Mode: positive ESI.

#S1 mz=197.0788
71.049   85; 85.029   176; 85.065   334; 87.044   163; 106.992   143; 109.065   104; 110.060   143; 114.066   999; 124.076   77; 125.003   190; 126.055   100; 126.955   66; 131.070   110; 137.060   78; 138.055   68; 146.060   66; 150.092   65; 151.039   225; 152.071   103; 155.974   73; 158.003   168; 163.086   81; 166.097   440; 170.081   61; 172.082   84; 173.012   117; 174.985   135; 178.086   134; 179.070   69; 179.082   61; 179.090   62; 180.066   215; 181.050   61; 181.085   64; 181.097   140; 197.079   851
Tentative composition C8H14NaO4+. Another ion of the same compound would help confirm this. It comes off at 0.5 min.

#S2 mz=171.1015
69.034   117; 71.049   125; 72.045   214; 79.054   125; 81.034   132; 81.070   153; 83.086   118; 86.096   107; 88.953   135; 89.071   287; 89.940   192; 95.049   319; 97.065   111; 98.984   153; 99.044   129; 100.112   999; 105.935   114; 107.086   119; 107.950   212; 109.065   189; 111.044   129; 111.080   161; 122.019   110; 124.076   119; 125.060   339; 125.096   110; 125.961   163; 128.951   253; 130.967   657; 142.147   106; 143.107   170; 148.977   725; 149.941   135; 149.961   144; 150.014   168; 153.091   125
Losses from the precursor: H2O to 153.091, CO to 143.107, C2H6O to 125.060, C2H4O2 to 111.080. Small ions: 143.107 C8H15O2+, 125.096 C8H13O+, 125.060 C7H9O2+, 124.076 C7H10NO+, 111.080 C7H11O+, 111.044 C6H7O2+, 109.065 C7H9O+, 107.086 C8H11+, 99.044 C5H7O2+, 97.065 C6H9O+, 95.049 C6H7O+, 83.086 C6H11+, 81.070 C6H9+, 81.034 C5H5O+, 79.054 C6H7+, 71.049 C4H7O+, 69.034 C4H5O+. No confident formula. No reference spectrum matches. It comes off at 0.5 min.

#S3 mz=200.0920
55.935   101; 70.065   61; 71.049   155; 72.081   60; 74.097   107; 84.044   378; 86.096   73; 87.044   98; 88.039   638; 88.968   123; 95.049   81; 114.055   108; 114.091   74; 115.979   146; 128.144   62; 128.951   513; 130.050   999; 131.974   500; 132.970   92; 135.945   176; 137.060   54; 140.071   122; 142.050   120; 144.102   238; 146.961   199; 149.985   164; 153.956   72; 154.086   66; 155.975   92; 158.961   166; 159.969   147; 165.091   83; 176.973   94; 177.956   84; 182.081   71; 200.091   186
Likely formula C9H13NO4 ([M+H]+, ion C9H14NO4+). It comes off at 0.5 min.
Peak assignments: 200.091 precursor; 182.081 C9H12NO3+ (loss of H2O); 154.086 C8H12NO2+ (loss of CH2O2); 144.102 C7H14NO2+ (loss of C2O2); 142.050 C6H8NO3+ (loss of C3H6O); 140.071 C7H10NO2+ (loss of C2H4O2); 137.060 C8H9O2+ (loss of CH5NO2); 130.050 C5H8NO3+ (loss of C4H6O); 114.091 C6H12NO+ (loss of C3H2O3); 114.055 C5H8NO2+ (loss of C4H6O2); 95.049 C6H7O+; 88.039 C3H6NO2+; 87.044 C4H7O2+; 86.096 C5H12N+; 84.044 C4H6NO+; 72.081 C4H10N+; 71.049 C4H7O+; 70.065 C4H8N+
Chance of each structure for C9H13NO4 [M+H]+: 5-oxo-1-(3-oxobutyl)pyrrolidine-2-carboxylic acid, CC(=O)CCN1C(=O)CCC1C(=O)O, p=0.08; 1-butanoyl-5-oxopyrrolidine-2-carboxylic acid, CCCC(=O)N1C(=O)CCC1C(=O)O, p=0.04; not listed, p=0.88

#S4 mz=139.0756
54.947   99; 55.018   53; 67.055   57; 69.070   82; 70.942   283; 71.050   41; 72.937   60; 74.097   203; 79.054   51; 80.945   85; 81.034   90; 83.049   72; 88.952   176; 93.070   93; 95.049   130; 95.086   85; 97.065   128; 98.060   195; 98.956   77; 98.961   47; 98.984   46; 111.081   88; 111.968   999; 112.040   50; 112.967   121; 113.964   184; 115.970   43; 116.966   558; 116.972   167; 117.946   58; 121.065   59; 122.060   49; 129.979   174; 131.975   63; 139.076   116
Tentative composition C8H11O2+. Another ion of the same compound would help confirm this. Some main peaks are unassigned, so the spectrum may be mixed. It comes off at 0.5 min.

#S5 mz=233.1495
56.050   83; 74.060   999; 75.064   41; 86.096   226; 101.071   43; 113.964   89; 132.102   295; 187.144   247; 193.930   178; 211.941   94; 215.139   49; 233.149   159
Likely formula C10H20N2O4 ([M+H]+, ion C10H21N2O4+). Likely class: Carboxylic acids and derivatives. It comes off at 0.5 min.
Peak assignments: 233.149 precursor; 215.139 C10H19N2O3+ (loss of H2O); 187.144 C9H19N2O2+ (loss of CH2O2); 132.102 C6H14NO2+; 101.071 C4H9N2O+; 86.096 C5H12N+; 74.060 C3H8NO+; 56.050 C3H6N+
Chance of each structure for C10H20N2O4 [M+H]+: Threonylleucine, CC(C)CC(NC(=O)C(N)C(C)O)C(=O)O, p=0.30; Thr-Ile, CCC(C)C(NC(=O)C(N)C(C)O)C(=O)O, p=0.10; not listed, p=0.60

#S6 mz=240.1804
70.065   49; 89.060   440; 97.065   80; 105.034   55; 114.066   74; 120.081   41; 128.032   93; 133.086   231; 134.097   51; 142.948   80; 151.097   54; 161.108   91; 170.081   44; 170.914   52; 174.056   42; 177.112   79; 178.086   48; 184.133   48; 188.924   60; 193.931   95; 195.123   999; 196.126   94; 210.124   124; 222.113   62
Tentatively 3,6,9,12-Tetraoxatetradecan-1-ol, CCOCCOCCOCCOCCO (C10H22O5, [M+NH4]+). Likely class: Organooxygen compounds. It comes off at 0.6 min.
Peak assignments: 195.123 C8H19O5+ (loss of C2H7N); 177.112 C8H17O4+ (loss of C2H9NO); 151.097 C6H15O4+ (loss of C4H11NO); 97.065 C6H9O+; 89.060 C4H9O2+
Chance of each structure for C10H22O5 [M+NH4]+: 3,6,9,12-Tetraoxatetradecan-1-ol, CCOCCOCCOCCOCCO, p=0.57; not listed, p=0.43

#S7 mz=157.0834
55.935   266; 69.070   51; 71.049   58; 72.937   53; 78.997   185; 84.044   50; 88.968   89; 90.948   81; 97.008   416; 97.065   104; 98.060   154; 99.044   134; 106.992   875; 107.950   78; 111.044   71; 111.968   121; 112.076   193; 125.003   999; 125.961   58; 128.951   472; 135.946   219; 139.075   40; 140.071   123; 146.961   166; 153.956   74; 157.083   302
Tentative composition C6H14NaO3+. The call may need more than this one scan. Some main peaks are unassigned, so the spectrum may be mixed. It comes off at 0.6 min.

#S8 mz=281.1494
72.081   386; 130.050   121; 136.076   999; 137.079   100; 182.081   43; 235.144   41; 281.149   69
[M+H]+ of C14H20N2O4; a weak lead is Val-Tyr, CC(C)C(N)C(=O)NC(Cc1ccc(O)cc1)C(=O)O or something close to it. It comes off at 0.6 min.
Peak assignments: 281.149 precursor; 235.144 C13H19N2O2+ (loss of CH2O2); 182.081 C9H12NO3+ (loss of C5H9NO); 136.076 C8H10NO+; 130.050 C5H8NO3+; 72.081 C4H10N+
Chance of each structure for C14H20N2O4 [M+H]+: Val-Tyr, CC(C)C(N)C(=O)NC(Cc1ccc(O)cc1)C(=O)O, p=0.22; Tyrosyl-Valine, CC(C)C(NC(=O)C(N)Cc1ccc(O)cc1)C(=O)O, p=0.05; not listed, p=0.73

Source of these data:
Organism or sample type: Homo sapiens
MS platform: Q Exactive
Material: stool
Clinical group: schizophrenia
Method: positive mode, Q Exactive
Dataset: Schizophrenia and aging study
Accession: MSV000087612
